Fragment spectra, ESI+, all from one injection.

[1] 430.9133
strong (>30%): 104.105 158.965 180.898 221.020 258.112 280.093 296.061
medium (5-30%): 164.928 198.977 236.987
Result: Reads as salt cluster ion (C6O6F9Na4+). A better scan would help confirm this. RT 15 s.

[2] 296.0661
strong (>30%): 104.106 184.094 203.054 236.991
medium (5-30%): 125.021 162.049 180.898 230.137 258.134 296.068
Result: [M+K]+ of C8H20NO6P, probably Glycero-3-phosphocholine, C[N+](C)(C)CCOP(=O)([O-])OCC(O)CO. A better scan would help confirm this. RT 16 s.
Ranked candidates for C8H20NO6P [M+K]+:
- 0.86 Glycero-3-phosphocholine, C[N+](C)(C)CCOP(=O)([O-])OCC(O)CO
- 0.14 none of these
Annotated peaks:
- m/z 104.106 C5H14NO+ choline
- m/z 125.021 C6H5O3+
- m/z 236.991 C5H11KO6P+ from *CCOP(=O)([O-])OCC(O)CO

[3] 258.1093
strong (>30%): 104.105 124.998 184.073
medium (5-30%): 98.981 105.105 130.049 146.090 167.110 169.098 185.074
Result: The ion is C8H21NO6P+. A better scan would help confirm this. RT 20 s.
Annotated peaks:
- m/z 124.998 C2H6O4P+
- m/z 130.049 C5H8NO3+
- m/z 169.098 C6H18O3P+
- m/z 184.073 C5H15NO4P+

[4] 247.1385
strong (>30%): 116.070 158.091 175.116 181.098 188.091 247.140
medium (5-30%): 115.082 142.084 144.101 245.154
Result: Likely formula C9H18N4O4 ([M+H]+, ion C9H19N4O4+). RT 23 s.
Ranked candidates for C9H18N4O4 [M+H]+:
- 0.23 Octopine, CC(NC(CCCNC(=N)N)C(=O)O)C(=O)O
- 0.07 5-carbamimidamido-2-(2-carboxyethylamino)pentanoic acid, N=C(N)NCCCC(NCCC(=O)O)C(=O)O
- 0.70 none of these
Annotated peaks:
- m/z 116.070 C5H10NO2+
- m/z 144.101 C7H14NO2+
- m/z 158.091 C6H12N3O2+
- m/z 188.091 C8H14NO4+
- m/z 247.140 C9H19N4O4+ precursor

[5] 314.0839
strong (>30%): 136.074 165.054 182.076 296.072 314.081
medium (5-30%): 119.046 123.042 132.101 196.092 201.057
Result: [M+Na]+ of C12H13N5O4; best candidate, uncertain: Toyocamycin, N#Cc1cn(C2OC(CO)C(O)C2O)c2ncnc(N)c12. A better scan would help confirm this. RT 23 s.
Ranked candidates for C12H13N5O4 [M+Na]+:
- 0.50 Toyocamycin, N#Cc1cn(C2OC(CO)C(O)C2O)c2ncnc(N)c12
- 0.04 1,N(6)-ethenoadenosine, OCC1OC(n2cnc3c2ncn2ccnc32)C(O)C1O
- 0.46 none of these
Annotated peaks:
- m/z 165.054 C9H9O3+
- m/z 296.072 C12H11N5NaO3+
- m/z 314.081 C12H13N5NaO4+ precursor

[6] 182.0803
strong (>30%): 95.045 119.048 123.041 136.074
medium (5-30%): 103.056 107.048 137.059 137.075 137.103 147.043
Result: Likely formula C9H11NO3 ([M+H]+, ion C9H12NO3+). A better scan would help confirm this. RT 24 s.
Ranked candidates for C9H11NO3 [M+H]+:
- 0.25 Tyrosine, NC(Cc1ccc(O)cc1)C(=O)O
- 0.06 o-Tyrosine, NC(Cc1ccccc1O)C(=O)O
- 0.03 3-Hydroxyphenylalanine, NC(Cc1cccc(O)c1)C(=O)O
- 0.66 none of these
Annotated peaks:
- m/z 107.048 C7H7O+
- m/z 119.048 C8H7O+
- m/z 136.074 C8H10NO+
- m/z 137.059 C8H9O2+
- m/z 147.043 C9H7O2+

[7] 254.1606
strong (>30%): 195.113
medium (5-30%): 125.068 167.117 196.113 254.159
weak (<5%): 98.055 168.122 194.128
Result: Tentatively Verpacamide A, NC(N)=NCCCC1NC(=O)C2CCCN2C1=O or a related isomer (C11H19N5O2, [M+H]+). RT 43 s.
Ranked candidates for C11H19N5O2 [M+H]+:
- 0.58 Verpacamide A, NC(N)=NCCCC1NC(=O)C2CCCN2C1=O
- 0.42 none of these
Annotated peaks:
- m/z 167.117 C9H15N2O+
- m/z 195.113 C10H15N2O2+
- m/z 254.159 C11H20N5O2+ precursor

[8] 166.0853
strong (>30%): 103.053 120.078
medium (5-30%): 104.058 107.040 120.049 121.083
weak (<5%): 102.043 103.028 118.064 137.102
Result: Likely formula C9H11NO2 ([M+H]+, ion C9H12NO2+). A better scan would help confirm this. RT 57 s.
Ranked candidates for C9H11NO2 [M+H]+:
- 0.29 Phenylalanine, NC(Cc1ccccc1)C(=O)O
- 0.71 none of these
Annotated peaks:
- m/z 103.053 C8H7+
- m/z 118.064 C8H8N+
- m/z 120.078 C8H10N+

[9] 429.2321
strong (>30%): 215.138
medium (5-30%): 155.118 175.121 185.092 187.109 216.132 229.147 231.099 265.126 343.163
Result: Best ion formula, uncertain: C19H33N4O7+. A better scan would help confirm this. RT 80 s.
Annotated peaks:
- m/z 155.118 C8H15N2O+
- m/z 175.121 C11H15N2+
- m/z 185.092 C8H13N2O3+
- m/z 215.138 C10H19N2O3+
- m/z 216.132 C9H18N3O3+
- m/z 231.099 C14H15O3+

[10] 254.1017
strong (>30%): 136.075
medium (5-30%): 119.046 123.041 137.079 165.054
weak (<5%): 147.044
Result: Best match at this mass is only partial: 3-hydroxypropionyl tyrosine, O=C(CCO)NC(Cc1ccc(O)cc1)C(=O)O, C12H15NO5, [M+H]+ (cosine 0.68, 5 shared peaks). RT 95 s.

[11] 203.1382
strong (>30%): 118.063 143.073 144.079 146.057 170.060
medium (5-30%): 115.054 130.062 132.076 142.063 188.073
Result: Tentatively Ala-Leu, CC(C)CC(NC(=O)C(C)N)C(=O)O or a related isomer (C9H18N2O3, [M+H]+). Some main peaks are unassigned, so the spectrum may be mixed. RT 99 s.

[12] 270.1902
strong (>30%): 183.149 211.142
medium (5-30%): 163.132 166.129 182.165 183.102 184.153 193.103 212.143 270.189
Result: Low-mass fragments fit 163.132 C8H19O3+. RT 124 s.

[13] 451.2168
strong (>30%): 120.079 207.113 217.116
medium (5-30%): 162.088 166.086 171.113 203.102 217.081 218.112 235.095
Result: Likely formula C21H30N4O7 ([M+H]+, ion C21H31N4O7+). Likely class: Polypeptides. A better scan would help confirm this. RT 146 s.
Ranked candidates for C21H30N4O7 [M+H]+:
- 0.17 CC(O)C(NC(=O)C1CCCN1C(=O)C(Cc1ccccc1)NC(=O)C(N)CO)C(=O)O (in silico)
- 0.83 none of these
Annotated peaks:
- m/z 120.079 C8H10N+
- m/z 162.088 C5H12N3O3+
- m/z 166.086 C9H12NO2+
- m/z 171.113 C8H15N2O2+
- m/z 203.102 C8H15N2O4+
- m/z 207.113 C11H15N2O2+
- m/z 217.081 C8H13N2O5+
- m/z 217.116 C9H17N2O4+
- m/z 218.112 C8H16N3O4+

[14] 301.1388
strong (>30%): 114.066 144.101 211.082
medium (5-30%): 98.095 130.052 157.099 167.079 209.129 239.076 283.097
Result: Tentative formulas, best first: C13H21N2O6+ (76% of fragment height). Low-mass fragments fit 98.095 C6H12N+. RT 151 s.

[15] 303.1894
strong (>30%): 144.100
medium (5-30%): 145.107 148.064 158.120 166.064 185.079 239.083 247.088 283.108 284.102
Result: Unassigned. RT 155 s.

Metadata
Source given for the study: animalia
Mass spectrometer: maXis
Preparation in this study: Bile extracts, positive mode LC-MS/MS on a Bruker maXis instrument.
Method: positive mode LC-MS/MS, maXis
Material: bile
Study: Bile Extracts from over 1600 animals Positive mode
Keywords: Bile Acids, Animals, Bile Salts
